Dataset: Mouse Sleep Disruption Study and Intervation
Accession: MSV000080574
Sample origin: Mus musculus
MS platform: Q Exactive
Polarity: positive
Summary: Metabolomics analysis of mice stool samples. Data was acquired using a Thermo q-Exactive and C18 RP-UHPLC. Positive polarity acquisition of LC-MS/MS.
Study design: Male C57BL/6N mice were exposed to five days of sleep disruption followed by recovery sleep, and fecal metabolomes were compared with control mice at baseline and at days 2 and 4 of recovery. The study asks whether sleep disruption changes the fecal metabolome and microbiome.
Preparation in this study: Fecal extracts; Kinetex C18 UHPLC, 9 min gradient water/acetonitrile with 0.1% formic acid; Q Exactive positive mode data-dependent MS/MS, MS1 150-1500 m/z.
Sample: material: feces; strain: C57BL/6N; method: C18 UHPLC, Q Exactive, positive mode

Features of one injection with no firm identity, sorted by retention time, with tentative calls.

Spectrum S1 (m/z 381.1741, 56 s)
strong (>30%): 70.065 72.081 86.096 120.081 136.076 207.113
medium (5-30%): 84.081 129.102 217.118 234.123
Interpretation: Best ion formula, uncertain: C17H25N4O6+. Confidence 0.56.
Ranked candidates for C17H24N4O6 [M+H]+: Asn-Phe-Thr, CC(O)C(NC(=O)C(Cc1ccccc1)NC(=O)C(N)CC(N)=O)C(=O)O, p=0.14 | something else, p=0.86

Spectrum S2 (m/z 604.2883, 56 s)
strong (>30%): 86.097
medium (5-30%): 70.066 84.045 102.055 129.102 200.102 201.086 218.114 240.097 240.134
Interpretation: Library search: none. Formula: undetermined. By mass alone: 102.055 C4H8NO2+, 86.097 C5H12N+, 84.045 C4H6NO+.

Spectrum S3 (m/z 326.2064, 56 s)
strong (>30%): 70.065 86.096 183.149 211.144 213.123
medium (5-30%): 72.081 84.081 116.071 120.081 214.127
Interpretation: Peaks explained: 213.123 C10H17N2O3+, 86.096 C5H12N+, 70.065 C4H8N+. [M+H]+ of C16H27N3O4; a weak lead is Ile-Pro-Pro, CCC(C)C(N)C(=O)N1CCCC1C(=O)N1CCCC1C(=O)O or something close to it. Class: Polypeptides. Confidence 0.55.
Ranked candidates for C16H27N3O4 [M+H]+: Ile-Pro-Pro, CCC(C)C(N)C(=O)N1CCCC1C(=O)N1CCCC1C(=O)O, p=0.55 | Leu-Pro-Pro, CC(C)CC(N)C(=O)N1CCCC1C(=O)N1CCCC1C(=O)O, p=0.13 | something else, p=0.32

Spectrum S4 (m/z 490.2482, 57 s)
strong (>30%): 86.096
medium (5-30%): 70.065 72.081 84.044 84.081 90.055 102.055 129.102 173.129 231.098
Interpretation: C20H36N5O9+; most likely C20H35N5O9 as [M+H]+. No structure assigned. This scan alone may not settle the call. Confidence 0.85.

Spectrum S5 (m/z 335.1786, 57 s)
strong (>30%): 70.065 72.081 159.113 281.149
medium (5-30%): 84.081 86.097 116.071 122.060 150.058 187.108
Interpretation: C14H27N2O7+; most likely C14H26N2O7 as [M+H]+. No structure assigned. Confidence 0.73.

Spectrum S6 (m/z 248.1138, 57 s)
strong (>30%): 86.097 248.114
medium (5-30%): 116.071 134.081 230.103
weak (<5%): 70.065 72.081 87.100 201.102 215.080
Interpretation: C11H14N5O2+; most likely C11H13N5O2 as [M+H]+. No structure assigned.

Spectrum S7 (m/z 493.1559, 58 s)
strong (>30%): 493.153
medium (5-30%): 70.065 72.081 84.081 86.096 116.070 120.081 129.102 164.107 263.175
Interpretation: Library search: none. Formula: undetermined. By mass alone: 86.096 C5H12N+, 84.081 C5H10N+, 70.065 C4H8N+.

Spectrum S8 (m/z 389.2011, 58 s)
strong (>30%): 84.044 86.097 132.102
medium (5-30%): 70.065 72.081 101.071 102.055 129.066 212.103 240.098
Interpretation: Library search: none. Candidate ion formulas, none certain: C16H29N4O7+, score 0.19. By mass alone: 86.097 C5H12N+, 84.044 C4H6NO+, 70.065 C4H8N+.

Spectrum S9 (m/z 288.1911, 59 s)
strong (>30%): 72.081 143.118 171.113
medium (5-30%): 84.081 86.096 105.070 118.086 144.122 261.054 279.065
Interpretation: [M+H]+ of C13H25N3O4; a weak lead is Ala-Val-Val, CC(N)C(=O)NC(C(=O)NC(C(=O)O)C(C)C)C(C)C or something close to it. Confidence 0.62.
Ranked candidates for C13H25N3O4 [M+H]+: Ala-Val-Val, CC(N)C(=O)NC(C(=O)NC(C(=O)O)C(C)C)C(C)C, p=0.62 | something else, p=0.38

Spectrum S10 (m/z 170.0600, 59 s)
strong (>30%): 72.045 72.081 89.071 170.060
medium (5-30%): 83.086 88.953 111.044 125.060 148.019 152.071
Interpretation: Best ion formula, uncertain: C11H8NO+. The call may need more than this one scan. Some main peaks are unassigned, so the spectrum may be mixed.

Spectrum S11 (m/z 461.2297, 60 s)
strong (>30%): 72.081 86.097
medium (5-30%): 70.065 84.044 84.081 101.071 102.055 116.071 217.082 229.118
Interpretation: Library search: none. Formula: undetermined. By mass alone: 86.097 C5H12N+, 72.081 C4H10N+, 70.065 C4H8N+.

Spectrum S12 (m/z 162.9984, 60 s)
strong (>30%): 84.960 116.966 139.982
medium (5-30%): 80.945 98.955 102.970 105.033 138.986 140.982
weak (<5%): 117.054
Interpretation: Reads as inorganic or metal-containing ion. This scan alone may not settle the call. Confidence 0.75.

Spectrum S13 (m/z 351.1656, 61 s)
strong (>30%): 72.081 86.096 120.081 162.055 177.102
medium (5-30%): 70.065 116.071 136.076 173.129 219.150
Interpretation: Main product ions: 177.102 C10H13N2O+, 173.129 C8H17N2O2+, 162.055 C9H8NO2+, 120.081 C8H10N+, 86.096 C5H12N+, 72.081 C4H10N+. [M+H]+ of C16H22N4O5; a weak lead is Gly-Gln-Phe, NCC(=O)NC(CCC(N)=O)C(=O)NC(Cc1ccccc1)C(=O)O or something close to it. Class: Carboxylic acids and derivatives. Confidence 0.52.
Ranked candidates for C16H22N4O5 [M+H]+: Gly-Gln-Phe, NCC(=O)NC(CCC(N)=O)C(=O)NC(Cc1ccccc1)C(=O)O, p=0.41 | Gly-Phe-Gln, NCC(=O)NC(Cc1ccccc1)C(=O)NC(CCC(N)=O)C(=O)O, p=0.04 | something else, p=0.55

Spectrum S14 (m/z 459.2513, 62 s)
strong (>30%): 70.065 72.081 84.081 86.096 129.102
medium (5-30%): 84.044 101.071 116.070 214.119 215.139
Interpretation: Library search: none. Formula: undetermined. By mass alone: 86.096 C5H12N+, 72.081 C4H10N+, 70.065 C4H8N+.

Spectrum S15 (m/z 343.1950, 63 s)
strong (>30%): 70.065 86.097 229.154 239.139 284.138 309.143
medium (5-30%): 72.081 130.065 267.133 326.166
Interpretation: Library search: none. Candidate ion formulas, none certain: C15H27N4O5+, score 0.72; C13H28N4NaO5+, score 0.13. If right, neutral C15H26N4O5, [M+H]+. By mass alone: 86.097 C5H12N+, 72.081 C4H10N+, 70.065 C4H8N+.

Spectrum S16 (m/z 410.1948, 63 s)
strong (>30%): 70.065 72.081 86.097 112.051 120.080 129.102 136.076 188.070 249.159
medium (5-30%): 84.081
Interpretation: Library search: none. Formula: undetermined. By mass alone: 120.080 C8H10N+, 86.097 C5H12N+, 72.081 C4H10N+.

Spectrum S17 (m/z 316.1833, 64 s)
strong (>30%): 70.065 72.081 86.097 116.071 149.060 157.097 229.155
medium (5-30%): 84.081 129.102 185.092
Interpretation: Main product ions: 149.060 C9H9O2+, 86.097 C5H12N+, 70.065 C4H8N+. [M+H]+ of C14H25N3O5; a weak lead is Ser-Pro-Ile, CCC(C)C(NC(=O)C1CCCN1C(=O)C(N)CO)C(=O)O or something close to it. Confidence 0.51.
Ranked candidates for C14H25N3O5 [M+H]+: Ser-Pro-Ile, CCC(C)C(NC(=O)C1CCCN1C(=O)C(N)CO)C(=O)O, p=0.14 | something else, p=0.86

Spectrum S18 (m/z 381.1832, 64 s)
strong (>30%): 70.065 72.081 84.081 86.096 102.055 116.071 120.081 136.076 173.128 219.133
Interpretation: C15H29N2O9+; most likely C15H28N2O9 as [M+H]+. No structure assigned. Class: Carboxylic acids and derivatives. Confidence 0.73.

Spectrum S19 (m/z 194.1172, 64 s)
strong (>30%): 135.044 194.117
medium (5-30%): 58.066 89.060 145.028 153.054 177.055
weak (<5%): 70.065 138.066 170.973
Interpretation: Best ion formula, uncertain: C11H16NO2+. Confidence 0.79.
Ranked candidates for C11H16NO2 [M]+: (4-carboxyphenyl)methyl-trimethylazanium, C[N+](C)(C)Cc1ccc(C(=O)O)cc1, p=0.16 | something else, p=0.84

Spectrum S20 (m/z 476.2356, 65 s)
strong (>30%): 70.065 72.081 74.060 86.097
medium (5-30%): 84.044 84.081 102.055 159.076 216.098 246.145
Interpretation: Best ion formula, uncertain: C18H38NO13+. Another ion of the same compound would help confirm this. Confidence 0.66.

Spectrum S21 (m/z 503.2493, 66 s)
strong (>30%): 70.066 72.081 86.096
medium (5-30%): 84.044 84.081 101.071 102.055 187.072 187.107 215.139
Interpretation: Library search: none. Formula: undetermined. By mass alone: 86.096 C5H12N+, 72.081 C4H10N+, 70.066 C4H8N+.

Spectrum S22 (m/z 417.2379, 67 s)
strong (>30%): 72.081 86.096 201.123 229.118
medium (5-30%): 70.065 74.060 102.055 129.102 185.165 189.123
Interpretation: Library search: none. Candidate ion formulas, none certain: C23H33N2O5+, score 0.24. By mass alone: 86.096 C5H12N+, 72.081 C4H10N+, 70.065 C4H8N+.

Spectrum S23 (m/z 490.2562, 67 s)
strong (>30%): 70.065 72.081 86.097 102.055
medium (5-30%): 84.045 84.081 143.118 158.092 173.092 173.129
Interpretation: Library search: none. Formula: undetermined. By mass alone: 86.097 C5H12N+, 72.081 C4H10N+, 70.065 C4H8N+.

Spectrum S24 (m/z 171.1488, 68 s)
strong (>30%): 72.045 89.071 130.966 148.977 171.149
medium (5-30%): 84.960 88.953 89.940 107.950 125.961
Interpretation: Best ion formula, uncertain: C9H19N2O+. Some main peaks are unassigned, so the spectrum may be mixed.

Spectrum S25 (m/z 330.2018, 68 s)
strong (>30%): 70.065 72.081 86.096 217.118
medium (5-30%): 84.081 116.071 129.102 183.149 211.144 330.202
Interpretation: Peaks explained: 217.118 C9H17N2O4+, 70.065 C4H8N+. [M+H]+ of C15H27N3O5; a weak lead is Ile-Pro-Thr, CCC(C)C(N)C(=O)N1CCCC1C(=O)NC(C(=O)O)C(C)O or something close to it. Class: Carboxylic acids and derivatives. Confidence 0.59.
Ranked candidates for C15H27N3O5 [M+H]+: Ile-Pro-Thr, CCC(C)C(N)C(=O)N1CCCC1C(=O)NC(C(=O)O)C(C)O, p=0.59 | Leu-Pro-Thr, CC(C)CC(N)C(=O)N1CCCC1C(=O)NC(C(=O)O)C(C)O, p=0.12 | something else, p=0.29

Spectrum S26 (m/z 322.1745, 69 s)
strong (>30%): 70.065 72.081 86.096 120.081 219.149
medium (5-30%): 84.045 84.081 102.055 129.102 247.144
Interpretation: C14H25N3NaO4+; most likely C14H25N3O4 as [M+Na]+. No structure assigned. Another ion of the same compound would help confirm this. Confidence 0.86.

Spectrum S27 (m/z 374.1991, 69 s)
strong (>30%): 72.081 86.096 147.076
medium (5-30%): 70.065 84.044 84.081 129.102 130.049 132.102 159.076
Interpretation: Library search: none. Formula: undetermined. By mass alone: 86.096 C5H12N+, 84.081 C5H10N+, 72.081 C4H10N+.

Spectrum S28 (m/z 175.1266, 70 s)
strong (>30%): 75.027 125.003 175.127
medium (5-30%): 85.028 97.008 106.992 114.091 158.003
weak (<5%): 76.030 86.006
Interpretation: Fragment formulas: 86.006 C3H4NS+, 75.027 C3H7S+. C8H19N2S+; most likely C8H18N2S as [M+H]+. No structure assigned. Confidence 0.71.
Ranked candidates for C8H18N2S [M+H]+: N-(2-methylsulfanylethyl)piperidin-4-amine, CSCCNC1CCNCC1, p=0.39 | something else, p=0.61

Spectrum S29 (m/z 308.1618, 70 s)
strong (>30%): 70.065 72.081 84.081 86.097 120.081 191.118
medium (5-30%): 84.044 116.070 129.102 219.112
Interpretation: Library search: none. Candidate ion formulas, none certain: C15H22N3O4+, score 0.40. By mass alone: 120.081 C8H10N+, 86.097 C5H12N+, 72.081 C4H10N+.

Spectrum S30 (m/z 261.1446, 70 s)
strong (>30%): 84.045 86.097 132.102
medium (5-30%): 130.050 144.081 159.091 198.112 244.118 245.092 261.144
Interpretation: [M+H]+ of C11H20N2O5; a weak lead is gamma-Glutamylleucine, CC(C)CC(NC(=O)CCC(N)C(=O)O)C(=O)O or something close to it. Confidence 0.54.
Ranked candidates for C11H20N2O5 [M+H]+: gamma-Glutamylleucine, CC(C)CC(NC(=O)CCC(N)C(=O)O)C(=O)O, p=0.54 | gamma-Glu-Ile, CCC(C)C(NC(=O)CCC(N)C(=O)O)C(=O)O, p=0.14 | something else, p=0.32
